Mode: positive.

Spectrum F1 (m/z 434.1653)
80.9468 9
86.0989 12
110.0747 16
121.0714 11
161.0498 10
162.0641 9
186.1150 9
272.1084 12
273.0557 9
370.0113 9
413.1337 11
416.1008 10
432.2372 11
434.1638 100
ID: Best ion formula, uncertain: C16H29NNaO11+. This ion alone may not settle the call. RT 1.7 min.

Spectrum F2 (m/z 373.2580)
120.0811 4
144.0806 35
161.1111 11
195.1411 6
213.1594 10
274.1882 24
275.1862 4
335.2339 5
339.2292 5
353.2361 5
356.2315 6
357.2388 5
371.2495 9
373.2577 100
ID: Likely formula C21H32N4O2 ([M+H]+, ion C21H33N4O2+). This scan alone may not settle the call. Confidence 0.74. RT 3.8 min.
Peak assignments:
- m/z 373.2577 C21H33N4O2+ precursor
- m/z 356.2315 C21H30N3O2+ loss of NH3
- m/z 275.1862 C15H23N4O+ loss of C6H10O
- m/z 274.1882 C16H24N3O+ loss of C5H9NO
- m/z 213.1594 C11H21N2O2+ loss of C10H12N2
- m/z 144.0806 C10H10N+
- m/z 120.0811 C8H10N+

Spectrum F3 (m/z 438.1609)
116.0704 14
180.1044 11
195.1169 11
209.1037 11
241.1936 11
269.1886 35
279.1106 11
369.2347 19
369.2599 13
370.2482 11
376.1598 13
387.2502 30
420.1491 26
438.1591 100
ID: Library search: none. Formula: undetermined. Losses from the precursor: H2O to 420.1491. By mass alone: 116.0704 C5H10NO2+. RT 3.7 min.

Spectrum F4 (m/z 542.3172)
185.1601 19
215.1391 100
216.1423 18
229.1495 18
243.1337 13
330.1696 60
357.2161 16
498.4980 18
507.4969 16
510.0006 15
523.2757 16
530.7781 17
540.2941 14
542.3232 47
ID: Composition C22H49NNaO12+; not identified further. This ion alone may not settle the call. RT 2.7 min.

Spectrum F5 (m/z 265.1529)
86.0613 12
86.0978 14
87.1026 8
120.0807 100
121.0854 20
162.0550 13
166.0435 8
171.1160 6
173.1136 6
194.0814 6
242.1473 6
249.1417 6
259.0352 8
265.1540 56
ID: Best ion formula, uncertain: C14H21N2O3+. Likely class: Carboxylic acids and derivatives. Confidence 0.53. RT 2.2 min.
Peak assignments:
- m/z 265.1540 C14H21N2O3+ precursor
- m/z 194.0814 C10H12NO3+ loss of C4H9N
- m/z 171.1160 C13H15+ loss of CH6N2O3
- m/z 162.0550 C9H8NO2+ loss of C5H13NO
- m/z 120.0807 C8H10N+ loss of C6H11NO3
- m/z 86.0978 C5H12N+ loss of C9H9NO3
- m/z 86.0613 C4H8NO+ loss of C10H13NO2
Structure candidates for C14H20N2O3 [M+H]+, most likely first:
- Phenylalanylvaline, CC(C)C(NC(=O)C(N)Cc1ccccc1)C(=O)O 0.23
- something else 0.77

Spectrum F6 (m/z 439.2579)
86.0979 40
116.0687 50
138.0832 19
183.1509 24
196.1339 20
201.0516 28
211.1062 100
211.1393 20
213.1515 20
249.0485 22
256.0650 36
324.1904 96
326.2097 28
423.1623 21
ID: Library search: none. Formula: undetermined. By mass alone: 86.0979 C5H12N+. Commonly read as 86.0979 (leucine or isoleucine immonium), though other structures fit. RT 3.0 min.

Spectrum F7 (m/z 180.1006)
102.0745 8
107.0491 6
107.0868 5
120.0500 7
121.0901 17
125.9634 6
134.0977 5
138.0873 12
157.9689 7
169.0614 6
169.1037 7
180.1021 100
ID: Best ion formula, uncertain: C10H14NO2+. RT 3.5 min.

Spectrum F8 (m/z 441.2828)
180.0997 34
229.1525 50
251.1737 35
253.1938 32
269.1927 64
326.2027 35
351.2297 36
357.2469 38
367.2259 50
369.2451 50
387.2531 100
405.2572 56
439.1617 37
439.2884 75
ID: Best ion formula, uncertain: C24H41O7+. This scan alone may not settle the call. Some main peaks are unassigned, so the spectrum may be mixed. RT 3.7 min.

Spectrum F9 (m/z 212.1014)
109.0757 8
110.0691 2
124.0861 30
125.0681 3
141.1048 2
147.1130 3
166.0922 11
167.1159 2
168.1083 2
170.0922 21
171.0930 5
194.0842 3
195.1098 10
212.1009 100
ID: Likely formula C9H13N3O3 ([M+H]+, ion C9H14N3O3+). Likely class: Carboxylic acids and derivatives. Confidence 0.83. RT 0.3 min.
Peak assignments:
- m/z 212.1009 C9H14N3O3+ precursor
- m/z 170.0922 C7H12N3O2+ loss of C2H2O
- m/z 124.0861 C6H10N3+ loss of C3H4O3
- m/z 109.0757 C6H9N2+ loss of C3H5NO3
Structure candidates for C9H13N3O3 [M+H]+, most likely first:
- N-Acetyl-1-methyl-histidine, CC(=O)NC(Cc1cn(C)cn1)C(=O)O 0.39
- N-Acetyl-3-methylhistidine, CC(=O)NC(Cc1cncn1C)C(=O)O 0.08
- something else 0.53

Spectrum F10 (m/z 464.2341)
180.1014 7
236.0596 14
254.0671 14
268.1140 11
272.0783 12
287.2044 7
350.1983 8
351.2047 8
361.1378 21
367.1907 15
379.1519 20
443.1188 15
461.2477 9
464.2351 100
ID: Tentatively COC(=O)CCC(=O)NC(CC(C)C)C(=O)NC(C(=O)N1CCCC1C(=O)O)C(C)C or a related isomer (C21H35N3O7, [M+Na]+). Likely class: Carboxylic acids and derivatives. This ion alone may not settle the call. Confidence 0.51. RT 3.5 min.
Peak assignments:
- m/z 464.2351 C21H35N3NaO7+ precursor
- m/z 361.1378 C16H22N2NaO6+ loss of C5H13NO
- m/z 350.1983 C19H28NO5+ loss of C2H7N2NaO2
- m/z 272.0783 C11H14NO7+ loss of C10H21N2Na
- m/z 180.1014 C10H14NO2+

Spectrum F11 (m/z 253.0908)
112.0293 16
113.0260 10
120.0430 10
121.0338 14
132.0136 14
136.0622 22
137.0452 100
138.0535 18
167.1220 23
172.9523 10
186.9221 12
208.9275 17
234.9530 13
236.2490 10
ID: Likely formula C10H12N4O4 ([M+H]+, ion C10H13N4O4+). This scan alone may not settle the call. Confidence 0.87. RT 1.2 min.
Peak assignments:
- m/z 137.0452 C5H5N4O+ loss of C5H8O3
Structure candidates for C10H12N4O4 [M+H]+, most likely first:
- Deoxyinosine, O=c1[nH]cnc2c1ncn2C1CC(O)C(CO)O1 0.30
- something else 0.70

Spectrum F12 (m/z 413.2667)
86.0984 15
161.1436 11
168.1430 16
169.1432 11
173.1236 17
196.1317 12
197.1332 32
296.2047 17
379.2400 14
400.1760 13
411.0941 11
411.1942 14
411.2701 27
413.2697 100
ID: Composition C24H38NaO4+; not identified further. This ion alone may not settle the call. Some main peaks are unassigned, so the spectrum may be mixed. RT 4.5 min.

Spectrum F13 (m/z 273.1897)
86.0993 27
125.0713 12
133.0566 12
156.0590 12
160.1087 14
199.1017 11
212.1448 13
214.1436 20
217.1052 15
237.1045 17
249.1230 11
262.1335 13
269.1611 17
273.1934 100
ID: Best ion formula, uncertain: C12H25N4O3+. This scan alone may not settle the call. RT 2.5 min.

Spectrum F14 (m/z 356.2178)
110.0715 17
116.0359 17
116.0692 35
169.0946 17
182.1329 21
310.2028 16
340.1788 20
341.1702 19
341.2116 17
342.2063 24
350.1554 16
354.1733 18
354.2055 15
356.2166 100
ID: Best ion formula, uncertain: C17H30N3O5+. This scan alone may not settle the call. RT 2.3 min.

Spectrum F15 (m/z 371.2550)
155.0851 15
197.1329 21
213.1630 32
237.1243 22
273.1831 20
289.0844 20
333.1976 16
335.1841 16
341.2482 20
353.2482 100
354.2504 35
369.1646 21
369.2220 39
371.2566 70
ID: Composition C24H35O3+; not identified further. This scan alone may not settle the call. RT 4.1 min.

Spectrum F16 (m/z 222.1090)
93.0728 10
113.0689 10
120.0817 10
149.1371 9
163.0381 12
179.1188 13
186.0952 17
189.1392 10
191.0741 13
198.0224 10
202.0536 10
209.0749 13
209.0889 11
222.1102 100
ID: Best ion formula, uncertain: C10H17NNaO3+. This ion alone may not settle the call. RT 3.1 min.

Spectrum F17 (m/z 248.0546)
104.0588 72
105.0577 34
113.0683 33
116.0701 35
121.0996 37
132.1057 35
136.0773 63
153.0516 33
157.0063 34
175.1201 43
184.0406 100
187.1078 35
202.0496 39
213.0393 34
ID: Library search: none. Formula: undetermined. Losses from the precursor: CH2O2 to 202.0496. RT 1.9 min.

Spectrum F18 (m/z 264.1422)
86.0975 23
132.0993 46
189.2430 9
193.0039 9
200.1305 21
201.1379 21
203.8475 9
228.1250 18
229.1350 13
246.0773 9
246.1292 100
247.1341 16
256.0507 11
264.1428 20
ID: Composition C11H22NO6+; not identified further. This scan alone may not settle the call. RT 0.4 min.

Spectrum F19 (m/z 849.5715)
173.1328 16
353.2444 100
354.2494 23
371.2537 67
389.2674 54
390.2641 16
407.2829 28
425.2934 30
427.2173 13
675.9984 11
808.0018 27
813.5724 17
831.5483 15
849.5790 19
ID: Best ion formula, uncertain: C48H81O12+. Confidence 0.80. RT 3.9 min.
Peak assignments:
- m/z 849.5790 C48H81O12+ precursor
- m/z 427.2173 C18H35O11+
- m/z 425.2934 C24H41O6+
- m/z 407.2829 C24H39O5+
- m/z 389.2674 C24H37O4+
- m/z 353.2444 C24H33O2+
- m/z 173.1328 C13H17+

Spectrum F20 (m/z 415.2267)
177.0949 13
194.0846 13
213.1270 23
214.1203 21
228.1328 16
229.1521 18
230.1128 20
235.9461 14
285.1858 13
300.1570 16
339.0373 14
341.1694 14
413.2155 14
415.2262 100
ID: Best ion formula, uncertain: C23H31N2O5+. This scan alone may not settle the call. Confidence 0.61. RT 2.2 min.
Peak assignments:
- m/z 415.2262 C23H31N2O5+ precursor
- m/z 300.1570 C18H22NO3+ loss of C5H9NO2
- m/z 285.1858 C19H25O2+ loss of C4H6N2O3
- m/z 229.1521 C11H21N2O3+ loss of C12H10O2
- m/z 213.1270 C15H17O+

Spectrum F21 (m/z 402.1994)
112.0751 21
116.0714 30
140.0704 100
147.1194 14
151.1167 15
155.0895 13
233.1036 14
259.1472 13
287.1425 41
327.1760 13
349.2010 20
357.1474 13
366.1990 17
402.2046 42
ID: Best ion formula, uncertain: C21H28N3O5+. This scan alone may not settle the call. Confidence 0.73. RT 3.5 min.
Peak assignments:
- m/z 357.1474 C19H21N2O5+ loss of C2H7N
- m/z 259.1472 C20H19+ loss of CH9N3O5
- m/z 140.0704 C7H10NO2+
- m/z 116.0714 C5H10NO2+
- m/z 112.0751 C6H10NO+

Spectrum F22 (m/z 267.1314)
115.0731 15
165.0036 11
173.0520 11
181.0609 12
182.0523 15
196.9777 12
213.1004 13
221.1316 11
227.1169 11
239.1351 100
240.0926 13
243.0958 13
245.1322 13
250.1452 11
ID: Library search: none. Formula: undetermined. Losses from the precursor: CO to 239.1351, 3 H2O to 213.1004. RT 3.1 min.

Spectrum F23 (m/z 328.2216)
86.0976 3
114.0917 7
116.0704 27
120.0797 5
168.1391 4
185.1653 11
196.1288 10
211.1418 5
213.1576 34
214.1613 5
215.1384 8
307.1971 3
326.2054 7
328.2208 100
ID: Tentatively Ile-Val-Pro, CCC(C)C(N)C(=O)NC(C(=O)N1CCCC1C(=O)O)C(C)C or a related isomer (C16H29N3O4, [M+H]+). Confidence 0.50. RT 2.3 min.
Peak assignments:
- m/z 328.2208 C16H30N3O4+ precursor
- m/z 215.1384 C10H19N2O3+ loss of C6H11NO
- m/z 213.1576 C11H21N2O2+ loss of C5H9NO2
- m/z 211.1418 C11H19N2O2+ loss of C5H11NO2
- m/z 196.1288 C6H18N3O4+ loss of C10H12
- m/z 185.1653 C10H21N2O+ loss of C6H9NO3
- m/z 168.1391 C10H18NO+ loss of C6H12N2O3
- m/z 120.0797 C8H10N+
- m/z 116.0704 C5H10NO2+
- m/z 114.0917 C6H12NO+
- m/z 86.0976 C5H12N+
Structure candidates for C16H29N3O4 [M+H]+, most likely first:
- Leu-Val-Pro, CC(C)CC(N)C(=O)NC(C(=O)N1CCCC1C(=O)O)C(C)C 0.06
- Ile-Val-Pro, CCC(C)C(N)C(=O)NC(C(=O)N1CCCC1C(=O)O)C(C)C 0.06
- something else 0.88

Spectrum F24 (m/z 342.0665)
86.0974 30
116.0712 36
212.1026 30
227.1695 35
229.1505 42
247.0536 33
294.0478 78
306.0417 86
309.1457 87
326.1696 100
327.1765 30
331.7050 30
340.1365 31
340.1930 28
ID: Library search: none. Formula: undetermined. By mass alone: 116.0712 C5H10NO2+, 86.0974 C5H12N+. Commonly read as 86.0974 (leucine or isoleucine immonium), though other structures fit. RT 2.5 min.

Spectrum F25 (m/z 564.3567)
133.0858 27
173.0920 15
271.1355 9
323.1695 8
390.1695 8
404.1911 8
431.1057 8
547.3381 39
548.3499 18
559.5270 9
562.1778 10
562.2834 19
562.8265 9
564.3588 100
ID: Best ion formula, uncertain: C24H54NO13+. This scan alone may not settle the call. RT 3.1 min.

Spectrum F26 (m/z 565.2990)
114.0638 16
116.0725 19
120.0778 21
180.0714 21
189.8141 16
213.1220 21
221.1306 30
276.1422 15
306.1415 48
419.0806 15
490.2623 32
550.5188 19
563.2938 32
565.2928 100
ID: Likely formula C26H40N6O8 ([M+H]+, ion C26H41N6O8+). This scan alone may not settle the call. Confidence 0.73. RT 2.8 min.
Peak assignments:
- m/z 565.2928 C26H41N6O8+ precursor
- m/z 490.2623 C24H36N5O6+ loss of C2H5NO2
- m/z 276.1422 C12H22NO6+
- m/z 120.0778 C3H10N3O2+

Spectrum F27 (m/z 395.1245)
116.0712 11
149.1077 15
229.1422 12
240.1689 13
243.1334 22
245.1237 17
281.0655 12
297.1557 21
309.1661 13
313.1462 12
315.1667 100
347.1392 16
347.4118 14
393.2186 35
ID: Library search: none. Formula: undetermined. Losses from the precursor: SO3 to 315.1667. By mass alone: 116.0712 C5H10NO2+. RT 3.3 min.

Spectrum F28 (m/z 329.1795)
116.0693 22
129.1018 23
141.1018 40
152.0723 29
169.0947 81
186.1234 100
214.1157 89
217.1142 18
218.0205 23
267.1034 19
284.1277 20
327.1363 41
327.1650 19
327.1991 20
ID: Best ion formula, uncertain: C14H25N4O5+. This scan alone may not settle the call. RT 1.9 min.

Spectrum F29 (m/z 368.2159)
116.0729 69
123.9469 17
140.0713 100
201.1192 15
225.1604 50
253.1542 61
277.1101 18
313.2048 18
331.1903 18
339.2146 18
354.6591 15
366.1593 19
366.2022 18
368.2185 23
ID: Best ion formula, uncertain: C18H30N3O5+. This scan alone may not settle the call. RT 3.1 min.

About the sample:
Organism or sample type: Mus musculus
Mass spectrometer: maXis
This injection: material: feces; method: reverse phase C18, ESI positive, maXis Impact HD; extract: ethanol-water (9:1); treatment: high-fat diet; time: 6 months; health: T1d, NASH driven HCC; antibiotics: none; strain: C57Bl/6
Title: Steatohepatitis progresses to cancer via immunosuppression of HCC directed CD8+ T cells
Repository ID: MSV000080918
